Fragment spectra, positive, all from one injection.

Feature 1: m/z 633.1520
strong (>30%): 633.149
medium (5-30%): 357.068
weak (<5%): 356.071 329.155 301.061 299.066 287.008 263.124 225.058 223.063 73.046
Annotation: Reads as siloxane background ion. This scan alone may not settle the call. Eluted at 8.8 min.

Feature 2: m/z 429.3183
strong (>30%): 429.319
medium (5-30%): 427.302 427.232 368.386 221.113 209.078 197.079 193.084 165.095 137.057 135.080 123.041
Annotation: Tentative composition C24H45O6+. This scan alone may not settle the call. Eluted at 10.4 min.

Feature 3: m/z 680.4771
strong (>30%): 663.450 [C42H64O4P+] 608.395 607.390 [C38H56O4P+] 551.326 [C34H48O4P+] 495.263 [C30H40O4P+]
medium (5-30%): 664.454 552.332 496.266 440.203 439.200 [C26H32O4P+] 137.055 123.041
weak (<5%): 678.506 677.472 665.452 609.416 553.330 497.269 361.175 197.077 193.084 179.099
Annotation: Likely Tris(2,4-di-tert-butylphenyl)phosphate, CC(C)(C)c1ccc(OP(=O)(Oc2ccc(C(C)(C)C)cc2C(C)(C)C)Oc2ccc(C(C)(C)C)cc2C(C)(C)C)c(C(C)(C)C)c1 (C42H63O4P, [M+NH4]+). Class: Organic phosphoric acids and derivatives. Eluted at 10.9 min.
Chance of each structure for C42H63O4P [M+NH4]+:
- Tris(2,4-di-tert-butylphenyl)phosphate, CC(C)(C)c1ccc(OP(=O)(Oc2ccc(C(C)(C)C)cc2C(C)(C)C)Oc2ccc(C(C)(C)C)cc2C(C)(C)C)c(C(C)(C)C)c1 0.80
- not listed 0.20

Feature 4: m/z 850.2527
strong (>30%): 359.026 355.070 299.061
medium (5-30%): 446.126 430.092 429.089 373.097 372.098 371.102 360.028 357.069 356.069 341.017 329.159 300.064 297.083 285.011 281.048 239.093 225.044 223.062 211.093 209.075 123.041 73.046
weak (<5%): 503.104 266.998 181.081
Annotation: Reads as siloxane background ion. Eluted at 10.2 min.

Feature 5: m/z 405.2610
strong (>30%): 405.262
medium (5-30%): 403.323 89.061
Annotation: Tentative composition C22H38NaO5+. This scan alone may not settle the call. Eluted at 8.0 min.

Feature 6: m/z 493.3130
strong (>30%): 493.314 [C26H46NaO7+ (precursor)]
medium (5-30%): 491.382 491.288 225.072 [C9H14NaO5+] 207.061 [C9H12NaO4+] 205.078 193.083 123.040 [C5H8NaO2+]
Annotation: Tentative composition C26H46NaO7+. This scan alone may not settle the call. Eluted at 11.7 min.

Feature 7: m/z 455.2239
strong (>30%): 453.164 329.170 323.149 278.135 267.119 [C18H19S+] 251.128 251.088 [C17H15S+] 237.110 221.116 [C6H17N6OS+] 209.076 [C7H9N6O2+] 197.074 [C9H13N2OS+] 191.064 [C10H11N2S+] 181.083 [C6H9N6O+] 165.053 164.081 [C8H10N3O+] 137.055 123.040
Annotation: Tentative composition C23H31N6O2S+. This scan alone may not settle the call. Eluted at 10.9 min.

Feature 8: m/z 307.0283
strong (>30%): 226.054 212.038
medium (5-30%): 263.019 261.024 249.004 247.006 [C14H9Cl2+] 228.051 227.056 214.035 213.041 191.085 [C15H11+] 182.976 [C9H5Cl2+] 158.976 [C7H5Cl2+] 115.053 [C9H7+]
weak (<5%): 248.007 225.045 [C15H10Cl+] 192.086
Annotation: Likely formula C16H12Cl2O2 ([M+H]+, ion C16H13Cl2O2+). Eluted at 5.0 min.

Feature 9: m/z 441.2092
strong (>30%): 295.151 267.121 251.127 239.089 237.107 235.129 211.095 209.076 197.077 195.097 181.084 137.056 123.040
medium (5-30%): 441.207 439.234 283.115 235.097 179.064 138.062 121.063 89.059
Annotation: Precursor loses C6H10O4 to 295.151. Small ions: 89.059 C4H9O2+. Often a marker: 89.059 (polyethylene glycol unit); isomers are possible. Eluted at 10.8 min.

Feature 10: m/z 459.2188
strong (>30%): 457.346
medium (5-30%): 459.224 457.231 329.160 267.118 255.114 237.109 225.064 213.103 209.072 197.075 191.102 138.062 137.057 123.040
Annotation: Probably not a sample metabolite as such: magnesium adduct ion, MgC16H38N3O8Cl+. This scan alone may not settle the call. Eluted at 11.1 min.

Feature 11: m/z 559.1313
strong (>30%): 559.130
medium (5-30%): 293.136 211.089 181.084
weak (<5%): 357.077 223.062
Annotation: Reads as siloxane background ion. This scan alone may not settle the call. Eluted at 8.3 min.

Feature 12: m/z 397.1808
strong (>30%): 397.184 [C18H30NaO8+ (precursor)] 267.118 209.080 [C11H13O4+] 197.074 193.083 137.053 123.040 [C5H8NaO2+]
medium (5-30%): 395.166 379.311 281.139 251.119 237.106 [C11H18NaO4+] 165.089 [C10H13O2+]
Annotation: Likely formula C18H30O8 ([M+Na]+, ion C18H30NaO8+). This scan alone may not settle the call. Eluted at 12.0 min.

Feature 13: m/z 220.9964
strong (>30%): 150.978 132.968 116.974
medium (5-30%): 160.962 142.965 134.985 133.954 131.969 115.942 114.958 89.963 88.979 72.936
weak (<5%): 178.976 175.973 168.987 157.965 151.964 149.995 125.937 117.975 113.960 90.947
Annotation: Reads as inorganic or metal-containing ion. Eluted at 12.3 min.

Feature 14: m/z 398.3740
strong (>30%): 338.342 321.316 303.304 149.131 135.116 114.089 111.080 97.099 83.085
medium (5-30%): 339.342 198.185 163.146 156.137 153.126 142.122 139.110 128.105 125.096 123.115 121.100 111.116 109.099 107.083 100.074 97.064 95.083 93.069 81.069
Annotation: Small ions: 149.131 C11H17+, 135.116 C10H15+, 111.116 C8H15+, 97.099 C7H13+, 83.085 C6H11+. Formula candidates: C23H48N3O2+ (score 0.15, explains 92%). Eluted at 9.1 min.

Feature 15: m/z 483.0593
strong (>30%): 263.020 [C11H13Cl2O3+] 261.023 [C15H11Cl2+] 249.004 [C10H11Cl2O3+] 247.007 [C14H9Cl2+] 212.038
medium (5-30%): 307.027 [C16H13Cl2O2+] 291.015 [C12H13Cl2O4+] 289.017 [C16H11Cl2O+] 262.030 250.009 248.010 226.054 214.036 213.041 141.018 [C6H5O4+] 115.054 [C9H7+]
weak (<5%): 309.028 [C12H15Cl2O5+] 290.023 265.017 [C14H11Cl2O+] 264.025 254.049 253.040 251.003 228.051 227.057 113.022 [C5H5O3+]
Annotation: Tentative composition C22H21Cl2O8+. Another ion of the same compound would help confirm this. Eluted at 5.0 min.

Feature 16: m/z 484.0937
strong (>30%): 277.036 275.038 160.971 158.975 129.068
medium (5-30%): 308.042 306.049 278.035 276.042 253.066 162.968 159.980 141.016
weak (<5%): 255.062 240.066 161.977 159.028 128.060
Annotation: Formula candidates: C20H22NO11S+ (score 0.14, explains 100%); C15H23N3O13P+ (score 0.13, explains 95%). Eluted at 5.1 min.

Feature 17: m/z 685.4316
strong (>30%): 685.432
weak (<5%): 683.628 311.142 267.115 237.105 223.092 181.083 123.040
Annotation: Tentative composition C42H63NaO4P+. Another ion of the same compound would help confirm this. Eluted at 10.9 min.

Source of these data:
Organism: Homo sapiens
Acquired on: maXis
Study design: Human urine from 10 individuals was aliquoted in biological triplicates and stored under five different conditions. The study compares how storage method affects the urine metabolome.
Material: urine
Treatment: storage in freezer for 1 month
Data set: Urine Storage Study 5.16.22
MassIVE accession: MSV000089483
